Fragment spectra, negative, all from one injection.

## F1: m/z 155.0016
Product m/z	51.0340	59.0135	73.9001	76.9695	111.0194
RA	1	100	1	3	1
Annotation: Ranked ion formulas (unconfirmed): C3H7O5S-, score 0.25. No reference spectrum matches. Retention time: 0.7 min. Energy setting: 35.

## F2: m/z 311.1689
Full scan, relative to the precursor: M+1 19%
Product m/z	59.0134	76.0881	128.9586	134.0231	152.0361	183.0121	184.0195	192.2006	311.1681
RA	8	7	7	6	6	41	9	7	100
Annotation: Ion C17H27O3S-, likely [M-H]- of C17H28O3S; structure open. Likely class: Benzene and substituted derivatives. A better scan would help confirm this. Retention time: 0.7 min. Energy setting: 35.
Peaks:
- 311.1681 = C17H27O3S- (precursor)
- 184.0195 = C8H8O3S-•
- 183.0121 = C8H7O3S-
- 59.0134 = C2H3O2-
Chance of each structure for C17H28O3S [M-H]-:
- 4-undecan-3-ylbenzenesulfonic acid, CCCCCCCCC(CC)c1ccc(S(=O)(=O)O)cc1: 12%
- 4-undecan-6-ylbenzenesulfonic acid, CCCCCC(CCCCC)c1ccc(S(=O)(=O)O)cc1: 10%
- C11-LAS, CCCCCCC(CCCC)c1ccc(S(=O)(=O)O)cc1: 6%
- 4-undecan-2-ylbenzenesulfonic acid, CCCCCCCCCC(C)c1ccc(S(=O)(=O)O)cc1: 6%
- something else: 66%

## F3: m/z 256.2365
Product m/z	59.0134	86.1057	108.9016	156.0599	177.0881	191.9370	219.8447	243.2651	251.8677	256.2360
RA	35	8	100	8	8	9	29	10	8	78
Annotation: The ion is C16H31O2-. What was isolated is the M+1 isotope of that ion. The spectrum may be mixed. Retention time: 0.7 min. Energy setting: 35.

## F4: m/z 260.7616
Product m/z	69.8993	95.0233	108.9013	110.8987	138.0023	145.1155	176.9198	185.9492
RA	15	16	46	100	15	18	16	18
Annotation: Reads as inorganic or metal-containing ion. Retention time: 0.7 min. Energy setting: 35.

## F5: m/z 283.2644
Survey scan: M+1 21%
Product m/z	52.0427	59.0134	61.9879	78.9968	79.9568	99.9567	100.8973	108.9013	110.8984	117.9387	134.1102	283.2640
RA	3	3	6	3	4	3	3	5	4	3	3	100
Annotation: Ion formula probably C18H35O2-. Retention time: 0.7 min. Energy setting: 35.

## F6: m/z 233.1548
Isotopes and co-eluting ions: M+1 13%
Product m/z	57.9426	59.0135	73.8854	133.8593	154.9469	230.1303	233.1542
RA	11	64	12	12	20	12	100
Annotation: Ion formula probably C15H21O2-. Retention time: 0.8 min. Energy setting: 35.

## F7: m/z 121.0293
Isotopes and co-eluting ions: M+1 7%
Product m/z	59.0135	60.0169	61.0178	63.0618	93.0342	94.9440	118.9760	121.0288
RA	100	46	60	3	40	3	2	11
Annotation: Ion C7H5O2-, likely [M-H]- of C7H6O2; structure open. Retention time: 0.8 min. Energy setting: 35.

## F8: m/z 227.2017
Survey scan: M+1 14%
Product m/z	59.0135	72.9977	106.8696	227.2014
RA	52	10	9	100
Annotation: Ion C14H27O2-, likely [M-H]- of C14H28O2; structure open. Retention time: 0.8 min. Energy setting: 35.
Peaks:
- 227.2014 = C14H27O2- (precursor)
- 59.0135 = C2H3O2-
Chance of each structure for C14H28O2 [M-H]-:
- Dodecyl acetate, CCCCCCCCCCCCOC(C)=O: 25%
- something else: 75%

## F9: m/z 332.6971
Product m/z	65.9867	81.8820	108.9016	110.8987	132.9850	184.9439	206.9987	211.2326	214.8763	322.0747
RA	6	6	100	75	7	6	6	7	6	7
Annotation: Reads as inorganic or metal-containing ion. Retention time: 0.8 min. Energy setting: 35.

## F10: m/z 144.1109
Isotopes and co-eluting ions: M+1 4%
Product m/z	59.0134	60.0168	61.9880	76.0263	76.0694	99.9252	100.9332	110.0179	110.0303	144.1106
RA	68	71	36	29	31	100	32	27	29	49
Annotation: Ion formula probably C8H15O2-. What was isolated is the M+1 isotope of that ion. Retention time: 0.8 min. Energy setting: 35.

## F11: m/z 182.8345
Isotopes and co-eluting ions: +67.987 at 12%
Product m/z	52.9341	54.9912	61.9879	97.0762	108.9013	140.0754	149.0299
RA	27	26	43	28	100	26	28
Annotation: Reads as inorganic or metal-containing ion. A better scan would help confirm this. Retention time: 0.8 min. Energy setting: 35.

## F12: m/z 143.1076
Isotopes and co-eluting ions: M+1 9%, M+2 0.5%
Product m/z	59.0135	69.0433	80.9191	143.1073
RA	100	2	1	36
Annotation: Ion formula probably C8H15O2-. Retention time: 0.8 min. Energy setting: 35.
Peaks:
- 143.1073 = C8H15O2- (precursor)
- 59.0135 = C2H3O2- loss of C6H12

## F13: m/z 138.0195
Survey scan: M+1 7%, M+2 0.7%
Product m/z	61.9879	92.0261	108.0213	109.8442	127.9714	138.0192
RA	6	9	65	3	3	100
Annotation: Ion C6H4NO3-, likely [M-H]- of C6H5NO3; structure open. Retention time: 0.8 min. Energy setting: 35.

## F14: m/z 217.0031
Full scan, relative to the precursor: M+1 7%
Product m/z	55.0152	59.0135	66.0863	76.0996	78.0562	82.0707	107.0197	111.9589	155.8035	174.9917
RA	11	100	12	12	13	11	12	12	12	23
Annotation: Precursor loses C2H2O to 174.9917. Ranked ion formulas (unconfirmed): C4H11O6P2-, score 0.08. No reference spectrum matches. Retention time: 0.8 min. Energy setting: 35.

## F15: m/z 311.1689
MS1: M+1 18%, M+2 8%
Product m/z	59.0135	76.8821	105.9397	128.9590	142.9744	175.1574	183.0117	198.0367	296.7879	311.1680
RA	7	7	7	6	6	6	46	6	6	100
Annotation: Ion C17H27O3S-, likely [M-H]- of C17H28O3S; structure open. Likely class: Benzene and substituted derivatives. A better scan would help confirm this. Retention time: 0.8 min. Energy setting: 35.
Peaks:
- 311.1680 = C17H27O3S- (precursor)
- 183.0117 = C8H7O3S-
- 59.0135 = C2H3O2-
Chance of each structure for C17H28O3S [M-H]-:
- 4-undecan-3-ylbenzenesulfonic acid, CCCCCCCCC(CC)c1ccc(S(=O)(=O)O)cc1: 12%
- 4-undecan-6-ylbenzenesulfonic acid, CCCCCC(CCCCC)c1ccc(S(=O)(=O)O)cc1: 10%
- C11-LAS, CCCCCCC(CCCC)c1ccc(S(=O)(=O)O)cc1: 6%
- 4-undecan-2-ylbenzenesulfonic acid, CCCCCCCCCC(C)c1ccc(S(=O)(=O)O)cc1: 6%
- something else: 66%

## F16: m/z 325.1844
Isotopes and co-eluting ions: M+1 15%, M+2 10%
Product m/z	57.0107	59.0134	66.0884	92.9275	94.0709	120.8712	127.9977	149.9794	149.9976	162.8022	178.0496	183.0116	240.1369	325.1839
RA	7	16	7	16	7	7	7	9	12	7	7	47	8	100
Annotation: The ion is C18H29O3S-. A better scan would help confirm this. Retention time: 0.8 min. Energy setting: 35.

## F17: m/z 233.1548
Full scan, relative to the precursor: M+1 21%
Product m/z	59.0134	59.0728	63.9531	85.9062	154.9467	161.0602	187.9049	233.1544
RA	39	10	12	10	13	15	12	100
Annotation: The ion is C15H21O2-. A better scan would help confirm this. Retention time: 0.8 min. Energy setting: 35.

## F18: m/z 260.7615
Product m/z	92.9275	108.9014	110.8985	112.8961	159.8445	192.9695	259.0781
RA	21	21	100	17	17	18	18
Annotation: Reads as inorganic or metal-containing ion. A better scan would help confirm this. Retention time: 0.8 min. Energy setting: 35.

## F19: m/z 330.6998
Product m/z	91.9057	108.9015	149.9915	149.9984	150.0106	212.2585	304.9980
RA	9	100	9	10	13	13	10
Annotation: Reads as inorganic or metal-containing ion. Retention time: 0.8 min. Energy setting: 35.

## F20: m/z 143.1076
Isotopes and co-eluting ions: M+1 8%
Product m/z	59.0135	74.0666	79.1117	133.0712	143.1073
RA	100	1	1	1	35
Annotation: Ion C8H15O2-, likely [M-H]- of C8H16O2; structure open. A better scan would help confirm this. Retention time: 0.9 min. Energy setting: 35.
Peaks:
- 143.1073 = C8H15O2- (precursor)
- 59.0135 = C2H3O2- loss of C6H12
Chance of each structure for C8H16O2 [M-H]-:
- Hexyl acetate, CCCCCCOC(C)=O: 22%
- something else: 78%

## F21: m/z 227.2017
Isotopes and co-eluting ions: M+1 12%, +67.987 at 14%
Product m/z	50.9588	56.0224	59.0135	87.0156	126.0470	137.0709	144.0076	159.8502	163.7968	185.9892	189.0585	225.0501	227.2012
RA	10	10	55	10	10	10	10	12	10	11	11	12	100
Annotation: Ion C14H27O2-, likely [M-H]- of C14H28O2; structure open. Retention time: 0.9 min. Energy setting: 35.

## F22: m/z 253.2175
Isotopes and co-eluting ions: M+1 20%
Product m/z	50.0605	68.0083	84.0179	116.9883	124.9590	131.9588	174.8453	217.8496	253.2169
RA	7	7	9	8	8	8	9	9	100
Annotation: Ion formula probably C16H29O2-. Retention time: 0.9 min. Energy setting: 35.

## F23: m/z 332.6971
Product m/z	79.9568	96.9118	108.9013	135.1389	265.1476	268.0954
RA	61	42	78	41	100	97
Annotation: Reads as inorganic or metal-containing ion. A better scan would help confirm this. Retention time: 0.9 min. Energy setting: 35.

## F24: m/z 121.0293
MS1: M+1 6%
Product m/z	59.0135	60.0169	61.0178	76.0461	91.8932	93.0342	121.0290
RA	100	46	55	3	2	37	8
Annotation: The ion is C7H5O2-. Possibly formed in the source. Retention time: 0.9 min. Energy setting: 35.

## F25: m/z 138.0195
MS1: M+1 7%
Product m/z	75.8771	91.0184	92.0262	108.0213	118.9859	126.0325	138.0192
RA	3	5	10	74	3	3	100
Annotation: Ion C6H4NO3-, likely [M-H]- of C6H5NO3; structure open. Retention time: 0.9 min. Energy setting: 35.

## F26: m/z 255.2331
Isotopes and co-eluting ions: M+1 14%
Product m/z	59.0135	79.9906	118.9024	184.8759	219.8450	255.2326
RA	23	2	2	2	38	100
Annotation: The ion is C16H31O2-. Possibly formed in the source. Retention time: 0.9 min. Energy setting: 35.

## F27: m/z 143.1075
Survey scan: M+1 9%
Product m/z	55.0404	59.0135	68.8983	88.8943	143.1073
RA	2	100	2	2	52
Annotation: Ion formula probably C8H15O2-. Retention time: 0.9 min. Energy setting: 35.
Peaks:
- 143.1073 = C8H15O2- (precursor)
- 59.0135 = C2H3O2- loss of C6H12

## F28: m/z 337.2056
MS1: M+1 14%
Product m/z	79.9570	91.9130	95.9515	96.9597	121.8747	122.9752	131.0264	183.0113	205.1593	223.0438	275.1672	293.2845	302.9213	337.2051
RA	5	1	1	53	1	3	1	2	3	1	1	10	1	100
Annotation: Likely 2-tetradecoxyethyl hydrogen sulfate, CCCCCCCCCCCCCCOCCOS(=O)(=O)O or a close isomer (C16H34O5S, [M-H]-). Likely class: Organic sulfuric acids and derivatives. Retention time: 1.0 min. Energy setting: 35.
Peaks:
- 337.2051 = C16H33O5S- (precursor)
- 205.1593 = C14H21O-
- 122.9752 = C2H3O4S-
- 96.9597 = HO4S-
Chance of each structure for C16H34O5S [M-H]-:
- 2-tetradecoxyethyl hydrogen sulfate, CCCCCCCCCCCCCCOCCOS(=O)(=O)O: 78%
- something else: 22%

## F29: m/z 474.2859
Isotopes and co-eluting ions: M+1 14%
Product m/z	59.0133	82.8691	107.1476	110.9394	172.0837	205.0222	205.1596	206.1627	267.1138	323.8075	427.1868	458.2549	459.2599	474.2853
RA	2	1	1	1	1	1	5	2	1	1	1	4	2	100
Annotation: Ion formula probably C27H40NO6-. A better scan would help confirm this. Retention time: 1.0 min. Energy setting: 35.

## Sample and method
Organism: Vibrio cholerae
Mass spectrometer: Thermo Fusion Orbitrap
Sample: strain: N16961 background; material: bacterial cells; method: hilic neg; sample source: Bacterial origin; factor: mutanat
Study: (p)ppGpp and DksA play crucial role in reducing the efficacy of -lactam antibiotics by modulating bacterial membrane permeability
